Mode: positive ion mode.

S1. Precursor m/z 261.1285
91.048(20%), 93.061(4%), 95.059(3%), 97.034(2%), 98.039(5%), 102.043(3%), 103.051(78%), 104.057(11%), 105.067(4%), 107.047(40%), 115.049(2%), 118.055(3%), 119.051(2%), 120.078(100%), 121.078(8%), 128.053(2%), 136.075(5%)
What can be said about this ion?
Tentative formulas, best first: C11H21N2O3S+ 0.20. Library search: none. Eluted at 6.7 min.

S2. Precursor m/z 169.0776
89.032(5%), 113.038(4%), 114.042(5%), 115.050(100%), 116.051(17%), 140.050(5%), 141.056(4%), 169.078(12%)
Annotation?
Likely formula C11H8N2 ([M+H]+, ion C11H9N2+). Some main peaks are unassigned, so the spectrum may be mixed. Eluted at 6.5 min.

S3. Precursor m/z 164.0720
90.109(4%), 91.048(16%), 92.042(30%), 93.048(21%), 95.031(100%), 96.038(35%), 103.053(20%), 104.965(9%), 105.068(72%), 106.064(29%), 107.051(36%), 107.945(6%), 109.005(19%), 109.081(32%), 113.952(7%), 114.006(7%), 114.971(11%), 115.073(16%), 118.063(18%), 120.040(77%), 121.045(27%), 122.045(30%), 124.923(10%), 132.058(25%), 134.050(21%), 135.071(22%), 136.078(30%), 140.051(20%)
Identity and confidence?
Ion formula probably C9H10NO2+. Some main peaks are unassigned, so the spectrum may be mixed. Eluted at 6.6 min.

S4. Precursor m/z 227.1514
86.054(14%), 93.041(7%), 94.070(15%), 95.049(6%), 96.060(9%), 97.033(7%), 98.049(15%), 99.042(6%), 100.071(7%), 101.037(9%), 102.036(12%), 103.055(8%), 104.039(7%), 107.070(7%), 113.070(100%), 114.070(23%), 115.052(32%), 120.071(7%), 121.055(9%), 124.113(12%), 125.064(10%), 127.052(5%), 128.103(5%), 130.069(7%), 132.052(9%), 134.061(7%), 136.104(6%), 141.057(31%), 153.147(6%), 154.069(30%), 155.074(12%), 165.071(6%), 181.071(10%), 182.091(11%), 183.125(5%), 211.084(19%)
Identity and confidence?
Mass differences fit C2H7N to 182.091. Low-mass fragments fit 124.113 C8H14N+, 107.070 C4H11O3+. No confident formula. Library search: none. Eluted at 6.1 min.

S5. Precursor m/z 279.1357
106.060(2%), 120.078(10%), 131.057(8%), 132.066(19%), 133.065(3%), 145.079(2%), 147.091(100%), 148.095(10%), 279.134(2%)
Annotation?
[M+H]+ of C14H18N2O4, probably alpha-ribazole, Cc1cc2ncn(C3OC(CO)C(O)C3O)c2cc1C. Likely class: Nucleoside and nucleotide analogues. Eluted at 5.5 min.
Ranked candidates for C14H18N2O4 [M+H]+: 81% alpha-ribazole, Cc1cc2ncn(C3OC(CO)C(O)C3O)c2cc1C; 19% something else
Fragment ions: 132.066 C5H10NO3+ (loss of C9H9NO); 147.091 C9H11N2+ (*n1cnc2cc(C)c(C)cc21); 279.134 C14H19N2O4+ precursor

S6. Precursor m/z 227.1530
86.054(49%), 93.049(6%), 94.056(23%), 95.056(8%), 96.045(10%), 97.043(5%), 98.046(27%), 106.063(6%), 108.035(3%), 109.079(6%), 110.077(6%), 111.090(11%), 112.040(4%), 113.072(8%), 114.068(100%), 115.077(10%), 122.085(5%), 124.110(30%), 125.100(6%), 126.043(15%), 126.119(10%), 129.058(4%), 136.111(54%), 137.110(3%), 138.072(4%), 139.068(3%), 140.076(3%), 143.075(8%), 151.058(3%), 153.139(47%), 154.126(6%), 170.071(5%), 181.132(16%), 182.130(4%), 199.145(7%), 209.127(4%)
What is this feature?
Low-mass fragments fit 113.072 C5H9N2O+. No confident formula. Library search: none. Eluted at 6.4 min.

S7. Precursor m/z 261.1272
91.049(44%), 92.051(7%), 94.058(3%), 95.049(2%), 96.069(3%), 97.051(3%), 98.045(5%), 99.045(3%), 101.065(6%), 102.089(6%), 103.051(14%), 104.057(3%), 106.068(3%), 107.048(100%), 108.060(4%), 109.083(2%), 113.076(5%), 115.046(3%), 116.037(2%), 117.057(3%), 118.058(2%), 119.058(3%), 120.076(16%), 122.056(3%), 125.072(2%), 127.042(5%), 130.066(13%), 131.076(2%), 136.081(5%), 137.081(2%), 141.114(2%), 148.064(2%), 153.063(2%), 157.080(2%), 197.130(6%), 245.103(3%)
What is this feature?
Tentatively cyclo(tyrosyl-prolyl), O=C1NC(Cc2ccc(O)cc2)C(=O)N2CCCC12 or a related isomer (C14H16N2O3, [M+H]+). Eluted at 5.3 min.
Ranked candidates for C14H16N2O3 [M+H]+: 70% cyclo(tyrosyl-prolyl), O=C1NC(Cc2ccc(O)cc2)C(=O)N2CCCC12; 4% O=C1NC2CCCN(C2=O)C1Cc1ccc(O)cc1; 26% something else
Fragment ions: 91.049 C2H7N2O2+ (loss of C12H10O); 103.051 C3H7N2O2+ (loss of C11H10O); 107.048 C7H7O+ (loss of C7H10N2O2); 130.066 C9H8N+ (loss of C5H9NO3)

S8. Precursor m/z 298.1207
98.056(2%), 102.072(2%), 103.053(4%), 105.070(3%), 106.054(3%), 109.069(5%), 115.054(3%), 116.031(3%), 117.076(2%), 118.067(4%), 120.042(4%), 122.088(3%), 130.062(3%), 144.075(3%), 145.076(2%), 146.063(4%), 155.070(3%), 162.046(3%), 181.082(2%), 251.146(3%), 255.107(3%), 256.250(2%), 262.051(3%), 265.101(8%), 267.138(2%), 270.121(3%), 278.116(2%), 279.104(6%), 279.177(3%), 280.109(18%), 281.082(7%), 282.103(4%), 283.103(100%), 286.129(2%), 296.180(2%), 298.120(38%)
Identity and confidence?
Ion formula probably C16H16N3O3+. This scan alone may not settle the call. Some main peaks are unassigned, so the spectrum may be mixed. Eluted at 6.7 min.

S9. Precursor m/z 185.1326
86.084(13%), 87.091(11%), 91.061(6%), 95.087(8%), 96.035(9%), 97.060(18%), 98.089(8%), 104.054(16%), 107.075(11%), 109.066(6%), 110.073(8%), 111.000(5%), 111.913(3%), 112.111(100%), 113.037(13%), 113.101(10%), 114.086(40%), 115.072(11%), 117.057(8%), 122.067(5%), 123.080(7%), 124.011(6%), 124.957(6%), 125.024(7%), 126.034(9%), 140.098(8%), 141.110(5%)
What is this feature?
Low-mass fragments fit 95.087 C7H11+. No confident formula. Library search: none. Eluted at 6.4 min.

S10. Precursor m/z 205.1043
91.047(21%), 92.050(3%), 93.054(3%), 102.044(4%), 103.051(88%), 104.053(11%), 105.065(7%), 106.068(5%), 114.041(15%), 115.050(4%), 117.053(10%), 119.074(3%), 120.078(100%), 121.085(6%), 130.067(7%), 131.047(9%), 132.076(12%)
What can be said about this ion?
Mass differences fit C3H9NO2 to 114.041. Low-mass fragments fit 121.085 C5H13O3+, 117.053 C5H9O3+. No confident formula. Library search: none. Eluted at 5.8 min.

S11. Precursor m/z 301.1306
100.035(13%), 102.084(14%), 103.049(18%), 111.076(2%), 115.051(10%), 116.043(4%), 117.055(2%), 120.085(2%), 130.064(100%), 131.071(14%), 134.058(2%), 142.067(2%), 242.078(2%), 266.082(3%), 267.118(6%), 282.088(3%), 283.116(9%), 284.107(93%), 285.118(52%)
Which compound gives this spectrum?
Ion formula probably C15H17N4O3+. This scan alone may not settle the call. Eluted at 6.0 min.

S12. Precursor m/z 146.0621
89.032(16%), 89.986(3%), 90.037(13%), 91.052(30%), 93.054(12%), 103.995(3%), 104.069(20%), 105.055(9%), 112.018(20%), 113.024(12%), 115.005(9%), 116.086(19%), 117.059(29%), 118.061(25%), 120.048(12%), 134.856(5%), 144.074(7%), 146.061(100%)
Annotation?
Ion formula probably C9H8NO+. This scan alone may not settle the call. Some main peaks are unassigned, so the spectrum may be mixed. Eluted at 5.1 min.

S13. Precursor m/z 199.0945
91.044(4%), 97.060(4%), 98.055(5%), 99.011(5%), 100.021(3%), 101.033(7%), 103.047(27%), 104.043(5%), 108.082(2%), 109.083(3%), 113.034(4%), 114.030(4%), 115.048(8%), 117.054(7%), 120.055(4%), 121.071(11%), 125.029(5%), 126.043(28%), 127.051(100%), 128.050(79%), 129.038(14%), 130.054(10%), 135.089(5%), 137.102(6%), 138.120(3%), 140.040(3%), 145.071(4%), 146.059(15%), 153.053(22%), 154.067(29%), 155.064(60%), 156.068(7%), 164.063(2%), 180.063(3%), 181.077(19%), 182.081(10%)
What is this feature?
Mass differences fit C2H6O to 153.053. Low-mass fragments fit 117.054 C5H9O3+. No confident formula. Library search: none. Eluted at 6.5 min.

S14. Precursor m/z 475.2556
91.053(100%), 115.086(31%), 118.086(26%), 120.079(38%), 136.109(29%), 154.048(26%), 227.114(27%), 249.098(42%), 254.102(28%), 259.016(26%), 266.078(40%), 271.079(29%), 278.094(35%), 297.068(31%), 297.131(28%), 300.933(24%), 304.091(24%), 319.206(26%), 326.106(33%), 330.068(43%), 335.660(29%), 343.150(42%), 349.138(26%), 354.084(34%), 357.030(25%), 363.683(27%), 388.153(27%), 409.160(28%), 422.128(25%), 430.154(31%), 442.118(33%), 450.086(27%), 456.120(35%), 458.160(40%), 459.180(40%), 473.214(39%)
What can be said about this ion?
Low-mass fragments fit 118.086 C5H12NO2+, 115.086 C5H11N2O+. No confident formula. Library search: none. Eluted at 6.6 min.

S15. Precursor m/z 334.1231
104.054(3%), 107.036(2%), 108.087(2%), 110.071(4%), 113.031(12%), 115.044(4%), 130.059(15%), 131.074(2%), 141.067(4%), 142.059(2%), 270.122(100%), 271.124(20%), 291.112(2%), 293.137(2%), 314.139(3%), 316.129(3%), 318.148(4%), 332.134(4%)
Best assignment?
Tentative formulas, best first: C16H20N3O3S+ 0.76. If right, neutral C16H19N3O3S, [M+H]+. Assuming C16H20N3O3S+: peaks explained: 270.122 C15H16N3O2+, 130.059 C4H8N3O2+, 110.071 C5H8N3+. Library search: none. Eluted at 6.3 min.

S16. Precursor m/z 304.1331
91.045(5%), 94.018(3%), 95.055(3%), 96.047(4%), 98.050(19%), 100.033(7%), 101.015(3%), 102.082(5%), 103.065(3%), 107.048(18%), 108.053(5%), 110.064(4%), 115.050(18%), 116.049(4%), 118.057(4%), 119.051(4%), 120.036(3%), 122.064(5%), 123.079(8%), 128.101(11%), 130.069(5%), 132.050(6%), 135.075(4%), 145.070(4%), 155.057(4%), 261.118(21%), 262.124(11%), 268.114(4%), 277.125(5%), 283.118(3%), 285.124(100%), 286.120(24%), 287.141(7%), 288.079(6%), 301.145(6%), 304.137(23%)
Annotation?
Mass differences fit H2O to 286.120, C2H2O to 262.124, C6H8O6 to 128.101. No confident formula. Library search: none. Eluted at 5.7 min.

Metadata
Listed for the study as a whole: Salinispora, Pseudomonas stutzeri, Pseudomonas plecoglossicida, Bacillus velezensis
Instrument: micrOTOF-Q II
Preparation in this study: Cultivation in A1 liquid medium, ethyl acetate extraction, LC-MS on micrOTOF-Q II.
Medium: A1 liquid medium
Material: culture extract
Extract: ethyl acetate
Data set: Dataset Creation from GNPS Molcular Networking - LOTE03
Keywords: Marine, Bacteria
Repository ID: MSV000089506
